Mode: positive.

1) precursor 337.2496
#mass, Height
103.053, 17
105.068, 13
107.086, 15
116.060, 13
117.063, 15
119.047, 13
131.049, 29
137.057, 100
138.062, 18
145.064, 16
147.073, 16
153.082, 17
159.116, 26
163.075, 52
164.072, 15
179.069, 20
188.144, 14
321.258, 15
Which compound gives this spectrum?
Low-mass fragments fit 159.116 C12H15+, 103.053 C8H7+. RT = 474 s

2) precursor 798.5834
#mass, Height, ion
309.256, 24, C23H33+
310.260, 5, 
337.251, 11, C24H33O+
355.261, 35, C24H35O2+
356.263, 13, 
373.272, 82, C24H37O3+
374.275, 21, 
391.282, 100, C24H39O4+
392.286, 25, 
393.289, 5, 
401.251, 5, C21H37O7+
401.756, 4, 
408.308, 5, C24H42NO4+
410.254, 6, 
413.263, 46, C26H37O4+
605.392, 6, 
605.897, 7, 
Identity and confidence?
[2M+NH4]+ of C24H38O4; a weak lead is 12-Ketolithocholic acid, CC(CCC(=O)O)C1CCC2C3CCC4CC(O)CCC4(C)C3CC(=O)C12C or something close to it. Class: Steroids and steroid derivatives. This ion alone may not settle the call. Estimated probability 0.68. RT = 474 s

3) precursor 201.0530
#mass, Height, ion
75.910, 5, 
107.086, 4, 
109.094, 4, 
115.054, 100, C9H7+ loss of C3H2O3
116.057, 20, 
118.075, 5, 
133.031, 4, 
134.028, 4, 
135.040, 4, 
142.066, 6, 
143.048, 30, C10H7O+ loss of C2H2O2
144.047, 4, 
157.096, 5, 
159.043, 7, C10H7O2+ loss of C2H2O
171.041, 16, 
173.059, 6, C11H9O2+ loss of CO
185.032, 4, 
201.055, 16, C12H9O3+ (precursor)
What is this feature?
Tentative composition C12H9O3+. A better scan would help confirm this. Estimated probability 0.83. RT = 458 s.
Possible structures for C12H10O4 [M+H-H2O]+ (probability): Piperic Acid, O=C(O)C=CC=Cc1ccc2c(c1)OCO2 (26%) | not listed (74%)

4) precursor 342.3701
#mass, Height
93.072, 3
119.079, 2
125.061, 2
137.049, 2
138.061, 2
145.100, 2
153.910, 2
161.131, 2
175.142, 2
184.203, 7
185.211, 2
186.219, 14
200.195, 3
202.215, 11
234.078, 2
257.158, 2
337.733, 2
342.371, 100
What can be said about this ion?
Tentative composition C22H48NO+. RT = 478 s

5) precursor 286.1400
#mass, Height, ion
91.054, 18, C7H7+ loss of C10H13NO3
93.067, 8, 
95.084, 16, C7H11+ loss of C10H9NO3
105.068, 11, C8H9+ loss of C9H11NO3
107.086, 10, C8H11+ loss of C9H9NO3
109.100, 9, C8H13+ loss of C9H7NO3
115.052, 28, 
135.043, 43, C8H7O2+ loss of C9H13NO
143.047, 30, 
144.049, 10, 
159.043, 11, C10H7O2+ loss of C7H13NO
171.042, 23, C11H7O2+ loss of C6H13NO
173.059, 15, C11H9O2+ loss of C6H11NO
201.052, 100, C12H9O3+ loss of C5H11N
202.055, 7, 
240.267, 15, 
270.275, 14, 
286.141, 19, C17H20NO3+ (precursor)
What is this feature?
Tentative composition C17H20NO3+. Class: Benzodioxoles. Estimated probability 0.84. RT = 487 s

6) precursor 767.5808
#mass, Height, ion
149.132, 5, C11H17+
155.071, 4, 
161.132, 5, C12H17+
180.098, 5, 
195.136, 5, C12H19O2+
215.177, 9, C16H23+
221.152, 6, C14H21O2+
261.178, 7, 
286.141, 8, 
321.257, 5, C24H33+
339.267, 16, C24H35O+
340.269, 8, 
357.277, 100, C24H37O2+
358.279, 31, 
359.286, 5, 
375.284, 7, C24H39O3+
377.223, 4, C29H29+
What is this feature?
[M+H]+ of C48H78O7; a weak lead is CC(CCC(=O)OC1CCC2(C)C(CCC3C2CC(O)C2(C)C(C(C)CCC(=O)O)CCC32)C1)C1CCC2C3CCC4CC(O)CCC4(C)C3CC(O)C12C or something close to it. Class: Steroids and steroid derivatives. Estimated probability 0.52. RT = 468 s.
Possible structures for C48H78O7 [M+H]+ (probability): CC(CCC(=O)OC1CCC2(C)C(C1)CC(O)C1C2CCC2(C)C(C(C)CCC(=O)O)CCC12)C1CCC2C3C(O)CC4CC(O)CCC4(C)C3CCC12C (12%) | CC(CCC(=O)OC1CCC2(C)C(CCC3C2CC(O)C2(C)C(C(C)CCC(=O)O)CCC32)C1)C1CCC2C3CCC4CC(O)CCC4(C)C3CC(O)C12C (8%) | CC(CCC(=O)O)C1CCC2C3C(O)CC4CC(OC(=O)CCC(C)C5CCC6C7CCC8CC(O)CCC8(C)C7CC(O)C56C)CCC4(C)C3CCC12C (3%) | CC(CCC(=O)OC1CCC2(C)C(C1)CC(O)C1C2CCC2(C)C(C(C)CCC(=O)O)CCC12)C1CCC2C3CC(O)C4CC(O)CCC4(C)C3CCC12C (3%) | CC(CCC(=O)OC1CC2CC(O)CCC2(C)C2CCC3(C)C(C(C)CCC(=O)O)CCC3C12)C1CCC2C3C(O)CC4CC(O)CCC4(C)C3CCC12C (3%) | not listed (71%)

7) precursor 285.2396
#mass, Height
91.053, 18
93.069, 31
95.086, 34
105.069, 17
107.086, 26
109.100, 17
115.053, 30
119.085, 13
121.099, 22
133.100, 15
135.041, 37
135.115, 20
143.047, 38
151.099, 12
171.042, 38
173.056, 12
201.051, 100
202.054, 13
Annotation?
The ion is C17H33O3+. A better scan would help confirm this. Some main peaks are unassigned, so the spectrum may be mixed. RT = 482 s

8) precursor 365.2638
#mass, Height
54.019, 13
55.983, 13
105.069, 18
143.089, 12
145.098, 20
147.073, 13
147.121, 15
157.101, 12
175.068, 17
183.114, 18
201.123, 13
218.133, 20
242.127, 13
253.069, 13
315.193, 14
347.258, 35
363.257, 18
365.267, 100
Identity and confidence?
Tentative composition C22H37O4+. A better scan would help confirm this. Some main peaks are unassigned, so the spectrum may be mixed. RT = 456 s

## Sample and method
Source: Homo sapiens
Instrument: maXis
Study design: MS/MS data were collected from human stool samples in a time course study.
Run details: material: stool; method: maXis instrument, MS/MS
Project: Human Stool Study from Human Stool
